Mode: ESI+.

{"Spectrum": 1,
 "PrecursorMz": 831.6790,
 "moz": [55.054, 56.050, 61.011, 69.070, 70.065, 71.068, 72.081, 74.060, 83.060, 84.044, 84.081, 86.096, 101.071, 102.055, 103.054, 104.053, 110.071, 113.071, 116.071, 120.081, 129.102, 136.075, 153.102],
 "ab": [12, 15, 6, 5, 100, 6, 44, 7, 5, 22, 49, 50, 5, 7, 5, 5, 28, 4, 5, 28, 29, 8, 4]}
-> Low-mass fragments fit 136.075 C8H10NO+, 129.102 C6H13N2O+, 120.081 C8H10N+, 110.071 C5H8N3+, 102.055 C4H8NO2+, 101.071 C4H9N2O+, 86.096 C5H12N+, 84.081 C5H10N+, 84.044 C4H6NO+, 83.060 C4H7N2+, 74.060 C3H8NO+, 72.081 C4H10N+, 70.065 C4H8N+, 69.070 C5H9+, 56.050 C3H6N+, 55.054 C4H7+. RT 5.2 min.

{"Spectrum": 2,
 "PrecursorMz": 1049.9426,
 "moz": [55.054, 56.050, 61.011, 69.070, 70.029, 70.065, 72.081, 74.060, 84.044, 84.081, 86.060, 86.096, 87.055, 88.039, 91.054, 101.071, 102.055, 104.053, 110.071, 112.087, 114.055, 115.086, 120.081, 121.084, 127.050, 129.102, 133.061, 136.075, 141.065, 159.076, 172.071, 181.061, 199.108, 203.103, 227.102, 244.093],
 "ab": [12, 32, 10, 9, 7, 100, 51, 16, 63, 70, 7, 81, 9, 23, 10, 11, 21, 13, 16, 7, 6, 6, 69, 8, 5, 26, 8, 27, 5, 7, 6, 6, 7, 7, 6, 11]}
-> Low-mass fragments fit 172.071 C6H10N3O3+, 159.076 C6H11N2O3+, 141.065 C6H9N2O2+, 136.075 C8H10NO+, 129.102 C6H13N2O+, 127.050 C5H7N2O2+, 120.081 C8H10N+, 115.086 C5H11N2O+, 114.055 C5H8NO2+, 112.087 C5H10N3+, 110.071 C5H8N3+, 102.055 C4H8NO2+, 101.071 C4H9N2O+, 91.054 C7H7+, 88.039 C3H6NO2+, 87.055 C3H7N2O+, 86.096 C5H12N+, 86.060 C4H8NO+, 84.081 C5H10N+, 84.044 C4H6NO+, 74.060 C3H8NO+, 72.081 C4H10N+, 70.065 C4H8N+, 70.029 C3H4NO+, 69.070 C5H9+, 56.050 C3H6N+, 55.054 C4H7+. RT 5.2 min.

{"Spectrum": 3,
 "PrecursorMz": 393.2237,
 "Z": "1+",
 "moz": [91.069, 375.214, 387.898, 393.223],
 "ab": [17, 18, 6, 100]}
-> C20H34NaO6+; most likely C20H34O6 as [M+Na]+. No structure assigned. RT 5.2 min.

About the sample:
Source: Mus musculus
Mass spectrometer: Q Exactive
Material: feces
Extract: 70% methanol
Genotype: wild type
Title: BAAT knockout mouse metabolome
Accession: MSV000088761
